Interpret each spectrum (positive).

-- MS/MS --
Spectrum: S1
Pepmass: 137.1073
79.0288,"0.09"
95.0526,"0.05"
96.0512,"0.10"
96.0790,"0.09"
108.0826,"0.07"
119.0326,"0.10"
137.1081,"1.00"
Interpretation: Best ion formula, uncertain: C8H13N2+. Retention 558 s.

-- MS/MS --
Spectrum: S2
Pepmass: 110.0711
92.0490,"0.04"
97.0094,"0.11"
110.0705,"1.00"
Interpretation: Best ion formula, uncertain: C5H8N3+. A better scan would help confirm this. Retention 553 s.

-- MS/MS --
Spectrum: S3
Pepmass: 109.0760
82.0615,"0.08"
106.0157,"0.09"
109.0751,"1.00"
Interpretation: Ion formula C6H9N2+; adduct and structure open. A better scan would help confirm this. Retention 554 s.

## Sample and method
Sample origin: Escherichia coli
Acquired on: maXis 4G
Preparation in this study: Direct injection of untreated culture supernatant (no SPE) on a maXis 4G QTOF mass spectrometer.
Material: culture supernatant
Extract: untreated, no SPE
Method: direct injection, maXis 4G
Setting: American Gut bloom isolates
Study: AMG Bloom Attack untreated supernatant
